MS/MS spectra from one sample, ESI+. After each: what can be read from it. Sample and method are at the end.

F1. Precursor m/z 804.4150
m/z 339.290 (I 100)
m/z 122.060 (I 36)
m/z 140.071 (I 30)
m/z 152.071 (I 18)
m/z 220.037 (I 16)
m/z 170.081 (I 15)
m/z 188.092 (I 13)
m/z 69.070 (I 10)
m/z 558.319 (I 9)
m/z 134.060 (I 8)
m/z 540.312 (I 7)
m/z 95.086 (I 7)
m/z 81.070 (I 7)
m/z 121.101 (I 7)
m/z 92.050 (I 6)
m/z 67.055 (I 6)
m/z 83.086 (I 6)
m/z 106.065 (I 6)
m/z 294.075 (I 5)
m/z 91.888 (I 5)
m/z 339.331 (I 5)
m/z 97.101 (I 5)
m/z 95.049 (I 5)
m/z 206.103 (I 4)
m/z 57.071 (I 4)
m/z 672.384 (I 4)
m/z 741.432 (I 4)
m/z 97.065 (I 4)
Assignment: By mass alone: 152.071 C8H10NO2+, 140.071 C7H10NO2+, 122.060 C7H8NO+, 121.101 C9H13+, 106.065 C7H8N+, 95.086 C7H11+, 92.050 C6H6N+, 83.086 C6H11+, 81.070 C6H9+, 69.070 C5H9+, 67.055 C5H7+. tR 11.4 min.

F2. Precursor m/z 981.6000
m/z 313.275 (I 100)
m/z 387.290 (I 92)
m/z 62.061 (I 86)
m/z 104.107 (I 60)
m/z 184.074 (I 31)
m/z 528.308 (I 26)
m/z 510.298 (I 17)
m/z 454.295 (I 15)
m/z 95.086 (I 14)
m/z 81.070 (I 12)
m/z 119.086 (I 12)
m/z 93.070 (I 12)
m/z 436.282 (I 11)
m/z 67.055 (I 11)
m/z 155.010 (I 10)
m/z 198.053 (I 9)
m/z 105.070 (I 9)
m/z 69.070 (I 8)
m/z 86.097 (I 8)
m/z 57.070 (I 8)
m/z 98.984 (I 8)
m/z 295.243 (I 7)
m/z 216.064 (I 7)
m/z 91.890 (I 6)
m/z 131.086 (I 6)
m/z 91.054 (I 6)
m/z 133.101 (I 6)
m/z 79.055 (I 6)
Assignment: By mass alone: 133.101 C10H13+, 131.086 C10H11+, 119.086 C9H11+, 105.070 C8H9+, 104.107 C5H14NO+, 95.086 C7H11+, 93.070 C7H9+, 91.054 C7H7+, 86.097 C5H12N+, 81.070 C6H9+, 79.055 C6H7+, 69.070 C5H9+, 67.055 C5H7+, 62.061 C2H8NO+, 57.070 C4H9+. Possible markers: 104.107 (choline). tR 11.7 min.

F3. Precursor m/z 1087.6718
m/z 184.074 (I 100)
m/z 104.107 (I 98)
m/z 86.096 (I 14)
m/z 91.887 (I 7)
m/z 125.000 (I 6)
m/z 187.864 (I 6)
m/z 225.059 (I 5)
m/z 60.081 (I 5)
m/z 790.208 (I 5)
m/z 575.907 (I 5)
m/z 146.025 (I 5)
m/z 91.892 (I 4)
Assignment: A weak lead: LPC 20:4, C28H50NO7P, [2M+H]+. This ion alone may not settle the call. tR 11.5 min.
Peak formulas, by exact mass: 60.081 = C3H10N+ | 86.096 = C5H12N+ | 104.107 = C5H14NO+ | 125.000 = C2H6O4P+ | 184.074 = C5H15NO4P+

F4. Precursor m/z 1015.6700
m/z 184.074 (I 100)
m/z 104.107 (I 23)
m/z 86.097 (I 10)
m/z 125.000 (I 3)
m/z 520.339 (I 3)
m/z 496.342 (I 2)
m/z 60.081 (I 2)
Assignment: By mass alone: 104.107 C5H14NO+, 86.097 C5H12N+. Possible markers: 104.107 (choline). tR 11.6 min.

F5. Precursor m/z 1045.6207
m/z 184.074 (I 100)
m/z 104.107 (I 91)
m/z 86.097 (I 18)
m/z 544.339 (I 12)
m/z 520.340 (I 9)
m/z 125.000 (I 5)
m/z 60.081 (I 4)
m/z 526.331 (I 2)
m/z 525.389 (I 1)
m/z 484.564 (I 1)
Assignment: By mass alone: 104.107 C5H14NO+, 86.097 C5H12N+. Possible markers: 104.107 (choline). tR 11.5 min.

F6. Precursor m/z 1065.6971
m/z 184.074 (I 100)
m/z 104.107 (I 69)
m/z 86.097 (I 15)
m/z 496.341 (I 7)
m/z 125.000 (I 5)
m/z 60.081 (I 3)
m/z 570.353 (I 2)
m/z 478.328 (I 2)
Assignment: By mass alone: 104.107 C5H14NO+, 86.097 C5H12N+. Possible markers: 104.107 (choline). tR 11.7 min.

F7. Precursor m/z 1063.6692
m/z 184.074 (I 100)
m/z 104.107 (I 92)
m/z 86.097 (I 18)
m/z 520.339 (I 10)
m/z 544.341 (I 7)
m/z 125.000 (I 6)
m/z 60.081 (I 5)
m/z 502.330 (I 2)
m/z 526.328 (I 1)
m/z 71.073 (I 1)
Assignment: By mass alone: 104.107 C5H14NO+, 86.097 C5H12N+. Possible markers: 104.107 (choline). tR 11.5 min.

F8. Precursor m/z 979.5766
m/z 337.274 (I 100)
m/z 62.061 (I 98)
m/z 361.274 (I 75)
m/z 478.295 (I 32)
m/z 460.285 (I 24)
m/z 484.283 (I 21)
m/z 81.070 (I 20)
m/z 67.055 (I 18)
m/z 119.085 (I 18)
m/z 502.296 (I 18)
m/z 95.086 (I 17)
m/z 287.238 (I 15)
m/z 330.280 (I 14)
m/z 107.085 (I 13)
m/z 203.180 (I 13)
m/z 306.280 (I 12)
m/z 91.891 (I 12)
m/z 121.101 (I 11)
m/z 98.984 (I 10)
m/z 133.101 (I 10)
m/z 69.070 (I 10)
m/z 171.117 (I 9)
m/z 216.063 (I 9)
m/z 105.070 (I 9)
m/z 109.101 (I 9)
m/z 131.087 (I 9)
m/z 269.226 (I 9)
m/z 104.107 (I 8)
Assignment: By mass alone: 171.117 C13H15+, 133.101 C10H13+, 121.101 C9H13+, 119.085 C9H11+, 109.101 C8H13+, 107.085 C8H11+, 105.070 C8H9+, 104.107 C5H14NO+, 95.086 C7H11+, 81.070 C6H9+, 69.070 C5H9+, 67.055 C5H7+, 62.061 C2H8NO+. tR 11.5 min.

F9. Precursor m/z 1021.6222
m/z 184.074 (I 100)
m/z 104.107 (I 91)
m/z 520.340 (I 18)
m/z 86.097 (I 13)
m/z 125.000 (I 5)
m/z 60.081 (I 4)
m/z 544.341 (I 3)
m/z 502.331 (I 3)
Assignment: By mass alone: 104.107 C5H14NO+, 86.097 C5H12N+. Possible markers: 104.107 (choline). tR 11.5 min.

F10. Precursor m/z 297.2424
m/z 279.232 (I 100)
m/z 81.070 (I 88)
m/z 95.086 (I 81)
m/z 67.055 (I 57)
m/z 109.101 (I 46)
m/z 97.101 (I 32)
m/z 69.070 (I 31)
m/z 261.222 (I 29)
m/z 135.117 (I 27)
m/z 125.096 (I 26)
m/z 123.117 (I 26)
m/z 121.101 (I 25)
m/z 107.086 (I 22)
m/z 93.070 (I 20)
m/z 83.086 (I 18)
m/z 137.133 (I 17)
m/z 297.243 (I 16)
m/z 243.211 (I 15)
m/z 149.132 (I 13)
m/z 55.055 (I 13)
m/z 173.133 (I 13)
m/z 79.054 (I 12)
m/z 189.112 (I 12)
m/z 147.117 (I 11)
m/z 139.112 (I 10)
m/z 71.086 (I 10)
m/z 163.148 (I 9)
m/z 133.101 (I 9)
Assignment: A weak lead: FA 18:1;O2, C18H34O4, [M+H-H2O]+. tR 11.4 min.
Peak formulas, by exact mass: 55.055 = C4H7+ | 67.055 = C5H7+ | 69.070 = C5H9+ | 71.086 = C5H11+ | 79.054 = C6H7+ | 81.070 = C6H9+ | 83.086 = C6H11+ | 93.070 = C7H9+ | 95.086 = C7H11+ | 97.101 = C7H13+ | 107.086 = C8H11+ | 109.101 = C8H13+ | 121.101 = C9H13+ | 123.117 = C9H15+ | 125.096 = C8H13O+ | 133.101 = C10H13+ | 135.117 = C10H15+ | 137.133 = C10H17+ | 139.112 = C9H15O+ | 147.117 = C11H15+ | 149.132 = C11H17+ | 163.148 = C12H19+ | 243.211 = C18H27+ loss of 3 H2O | 261.222 = C18H29O+ loss of 2 H2O | 279.232 = C18H31O2+ loss of H2O | 297.243 = C18H33O3+ precursor

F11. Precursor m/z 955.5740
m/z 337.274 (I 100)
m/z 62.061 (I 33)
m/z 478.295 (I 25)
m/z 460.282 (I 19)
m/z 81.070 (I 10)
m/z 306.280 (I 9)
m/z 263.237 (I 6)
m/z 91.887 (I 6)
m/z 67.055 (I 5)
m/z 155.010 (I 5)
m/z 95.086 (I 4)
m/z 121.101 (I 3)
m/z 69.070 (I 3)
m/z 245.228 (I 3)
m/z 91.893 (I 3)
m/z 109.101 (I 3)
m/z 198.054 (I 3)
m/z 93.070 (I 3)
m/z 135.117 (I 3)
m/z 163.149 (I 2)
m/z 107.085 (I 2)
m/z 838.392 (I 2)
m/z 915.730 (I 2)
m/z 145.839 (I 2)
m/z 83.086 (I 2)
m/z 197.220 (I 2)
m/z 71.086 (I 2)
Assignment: Best ion formula, uncertain: C46H89N2O14P2+. Class: Glycerophospholipids. tR 11.4 min.
Peak formulas, by exact mass: 62.061 = C2H8NO+ | 67.055 = C5H7+ | 81.070 = C6H9+ | 95.086 = C7H11+ | 155.010 = C3H8O5P+ | 263.237 = C18H31O+ | 306.280 = C20H36NO+ | 337.274 = C21H37O3+ | 460.282 = C23H43NO6P+

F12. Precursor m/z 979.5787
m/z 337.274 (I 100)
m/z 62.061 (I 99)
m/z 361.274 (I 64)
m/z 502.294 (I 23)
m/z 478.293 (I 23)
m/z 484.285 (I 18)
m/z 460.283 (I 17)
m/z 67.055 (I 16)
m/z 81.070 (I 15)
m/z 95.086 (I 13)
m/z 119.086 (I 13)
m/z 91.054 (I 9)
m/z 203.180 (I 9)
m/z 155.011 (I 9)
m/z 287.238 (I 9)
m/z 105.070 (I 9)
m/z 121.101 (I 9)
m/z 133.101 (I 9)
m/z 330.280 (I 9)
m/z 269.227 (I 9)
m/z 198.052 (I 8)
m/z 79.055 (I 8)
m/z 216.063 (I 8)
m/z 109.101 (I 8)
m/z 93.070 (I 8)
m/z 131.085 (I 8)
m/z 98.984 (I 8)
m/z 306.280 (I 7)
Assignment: By mass alone: 133.101 C10H13+, 131.085 C10H11+, 121.101 C9H13+, 119.086 C9H11+, 109.101 C8H13+, 105.070 C8H9+, 95.086 C7H11+, 93.070 C7H9+, 91.054 C7H7+, 81.070 C6H9+, 79.055 C6H7+, 67.055 C5H7+, 62.061 C2H8NO+. tR 11.4 min.

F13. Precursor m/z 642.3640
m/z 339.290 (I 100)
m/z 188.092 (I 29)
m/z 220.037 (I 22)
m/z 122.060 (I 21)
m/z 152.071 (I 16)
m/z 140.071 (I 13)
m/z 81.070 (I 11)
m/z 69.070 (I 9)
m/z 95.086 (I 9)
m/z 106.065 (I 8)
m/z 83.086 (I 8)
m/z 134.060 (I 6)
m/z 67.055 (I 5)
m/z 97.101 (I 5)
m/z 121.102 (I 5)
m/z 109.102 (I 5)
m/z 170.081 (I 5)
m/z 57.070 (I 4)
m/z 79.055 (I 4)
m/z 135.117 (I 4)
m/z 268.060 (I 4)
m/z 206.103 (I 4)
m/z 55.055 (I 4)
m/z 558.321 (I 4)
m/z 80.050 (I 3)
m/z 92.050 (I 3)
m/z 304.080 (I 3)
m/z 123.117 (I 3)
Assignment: Formula candidates: C36H52NO9+ 0.56. If C36H52NO9+: peaks explained: 339.290 C21H39O3+, 188.092 C8H14NO4+, 170.081 C8H12NO3+, 152.071 C8H10NO2+, 135.117 C10H15+, 121.102 C9H13+, 109.102 C8H13+, 97.101 C7H13+, 95.086 C7H11+, 83.086 C6H11+, 81.070 C6H9+, 79.055 C6H7+, 69.070 C5H9+, 67.055 C5H7+, 57.070 C4H9+. tR 11.5 min.

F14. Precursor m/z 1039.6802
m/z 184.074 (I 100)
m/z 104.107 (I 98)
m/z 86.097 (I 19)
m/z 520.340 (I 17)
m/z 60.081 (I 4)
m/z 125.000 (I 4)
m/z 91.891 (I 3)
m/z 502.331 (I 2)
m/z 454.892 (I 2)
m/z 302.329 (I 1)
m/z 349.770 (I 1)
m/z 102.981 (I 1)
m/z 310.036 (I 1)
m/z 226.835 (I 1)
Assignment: Best ion formula, uncertain: C52H101N2O14P2+. Class: Glycerophospholipids. tR 11.5 min.
Peak formulas, by exact mass: 60.081 = C3H10N+ | 86.097 = C5H12N+ | 104.107 = C5H14NO+ | 125.000 = C2H6O4P+ | 184.074 = C5H15NO4P+

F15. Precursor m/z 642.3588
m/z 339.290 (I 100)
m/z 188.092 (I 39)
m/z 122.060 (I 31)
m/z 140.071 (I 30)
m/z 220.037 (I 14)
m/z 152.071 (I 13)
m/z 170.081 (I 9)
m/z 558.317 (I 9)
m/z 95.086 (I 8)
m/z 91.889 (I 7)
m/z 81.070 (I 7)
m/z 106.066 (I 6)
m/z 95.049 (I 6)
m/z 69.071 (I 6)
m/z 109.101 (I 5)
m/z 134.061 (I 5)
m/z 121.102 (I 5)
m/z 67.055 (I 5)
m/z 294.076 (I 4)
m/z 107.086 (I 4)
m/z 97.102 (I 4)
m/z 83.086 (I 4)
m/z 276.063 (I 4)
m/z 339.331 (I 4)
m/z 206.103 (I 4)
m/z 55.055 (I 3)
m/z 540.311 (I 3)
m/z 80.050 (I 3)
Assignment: By mass alone: 170.081 C8H12NO3+, 152.071 C8H10NO2+, 140.071 C7H10NO2+, 122.060 C7H8NO+, 109.101 C8H13+, 106.066 C7H8N+, 95.086 C7H11+, 95.049 C6H7O+, 81.070 C6H9+, 69.071 C5H9+. Formula candidates: C43H48NO4+ 0.36. tR 11.6 min.

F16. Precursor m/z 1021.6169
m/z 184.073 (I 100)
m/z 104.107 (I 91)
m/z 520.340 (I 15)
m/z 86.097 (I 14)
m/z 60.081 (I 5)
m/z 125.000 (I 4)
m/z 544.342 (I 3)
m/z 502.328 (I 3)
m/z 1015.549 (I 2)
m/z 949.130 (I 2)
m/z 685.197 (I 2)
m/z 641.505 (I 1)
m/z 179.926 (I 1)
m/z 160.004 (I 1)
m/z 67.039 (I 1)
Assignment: By mass alone: 104.107 C5H14NO+, 86.097 C5H12N+, 60.081 C3H10N+. Possible markers: 104.107 (choline). tR 11.5 min.

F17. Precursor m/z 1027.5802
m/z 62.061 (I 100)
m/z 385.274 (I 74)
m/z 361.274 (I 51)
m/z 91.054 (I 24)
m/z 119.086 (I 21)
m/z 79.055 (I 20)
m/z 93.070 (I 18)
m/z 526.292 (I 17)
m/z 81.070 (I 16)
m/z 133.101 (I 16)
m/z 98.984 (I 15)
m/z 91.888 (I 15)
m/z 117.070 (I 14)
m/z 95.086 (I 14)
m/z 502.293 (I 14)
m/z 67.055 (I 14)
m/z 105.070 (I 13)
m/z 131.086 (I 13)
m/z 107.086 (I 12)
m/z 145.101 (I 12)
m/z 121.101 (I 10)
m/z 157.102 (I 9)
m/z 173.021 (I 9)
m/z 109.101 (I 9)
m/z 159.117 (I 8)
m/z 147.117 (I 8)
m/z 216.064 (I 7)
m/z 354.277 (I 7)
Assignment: By mass alone: 159.117 C12H15+, 157.102 C12H13+, 147.117 C11H15+, 145.101 C11H13+, 133.101 C10H13+, 131.086 C10H11+, 121.101 C9H13+, 119.086 C9H11+, 117.070 C9H9+, 109.101 C8H13+, 107.086 C8H11+, 105.070 C8H9+, 95.086 C7H11+, 93.070 C7H9+, 91.054 C7H7+, 81.070 C6H9+, 79.055 C6H7+, 67.055 C5H7+, 62.061 C2H8NO+. Possible markers: 91.054 (benzyl or tropylium). tR 11.4 min.

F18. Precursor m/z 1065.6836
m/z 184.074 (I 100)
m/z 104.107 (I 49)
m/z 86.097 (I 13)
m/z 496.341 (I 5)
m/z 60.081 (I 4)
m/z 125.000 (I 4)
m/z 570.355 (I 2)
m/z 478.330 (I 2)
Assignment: Probably LPC 18:1, C26H52NO7P, as [2M+Na]+. This ion alone may not settle the call. tR 11.7 min.
Peak formulas, by exact mass: 60.081 = C3H10N+ | 86.097 = C5H12N+ | 104.107 = C5H14NO+

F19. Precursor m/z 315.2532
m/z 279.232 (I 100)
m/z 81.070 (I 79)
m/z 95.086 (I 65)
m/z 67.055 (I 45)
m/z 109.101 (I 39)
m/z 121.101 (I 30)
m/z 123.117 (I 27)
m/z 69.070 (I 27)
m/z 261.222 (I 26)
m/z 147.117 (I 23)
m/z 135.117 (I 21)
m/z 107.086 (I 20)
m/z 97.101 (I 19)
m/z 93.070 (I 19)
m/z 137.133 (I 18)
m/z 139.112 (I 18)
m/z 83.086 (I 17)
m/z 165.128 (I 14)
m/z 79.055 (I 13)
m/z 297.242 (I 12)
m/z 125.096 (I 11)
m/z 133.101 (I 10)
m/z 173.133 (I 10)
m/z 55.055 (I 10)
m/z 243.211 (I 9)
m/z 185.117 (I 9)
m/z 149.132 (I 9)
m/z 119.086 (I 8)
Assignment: Likely formula C18H34O4 ([M+H]+, ion C18H35O4+). tR 11.3 min.
Peak formulas, by exact mass: 55.055 = C4H7+ | 67.055 = C5H7+ | 69.070 = C5H9+ | 79.055 = C6H7+ | 81.070 = C6H9+ | 83.086 = C6H11+ | 93.070 = C7H9+ | 95.086 = C7H11+ | 97.101 = C7H13+ | 107.086 = C8H11+ | 109.101 = C8H13+ | 119.086 = C9H11+ | 121.101 = C9H13+ | 123.117 = C9H15+ | 125.096 = C8H13O+ | 133.101 = C10H13+ | 135.117 = C10H15+ | 137.133 = C10H17+ | 139.112 = C9H15O+ | 147.117 = C11H15+ | 149.132 = C11H17+ | 165.128 = C11H17O+ | 173.133 = C13H17+ | 185.117 = C10H17O3+ | 243.211 = C18H27+ loss of H8O4 | 261.222 = C18H29O+ loss of 3 H2O | 279.232 = C18H31O2+ loss of 2 H2O | 297.242 = C18H33O3+ loss of H2O

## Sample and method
Source given for the study: 818|Bacteroides thetaiotaomicron
Acquired on: Q Exactive
Preparation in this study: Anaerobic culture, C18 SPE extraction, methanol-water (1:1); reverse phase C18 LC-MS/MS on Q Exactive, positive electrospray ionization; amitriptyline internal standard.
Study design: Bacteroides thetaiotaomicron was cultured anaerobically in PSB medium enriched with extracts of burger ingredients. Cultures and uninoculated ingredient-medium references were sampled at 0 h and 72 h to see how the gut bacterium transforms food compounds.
Time: 0 h
Extract: C18 SPE, methanol-water (1:1)
Medium: PSB
Method: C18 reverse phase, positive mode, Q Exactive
Treatment: Mayonnaise extract
Title: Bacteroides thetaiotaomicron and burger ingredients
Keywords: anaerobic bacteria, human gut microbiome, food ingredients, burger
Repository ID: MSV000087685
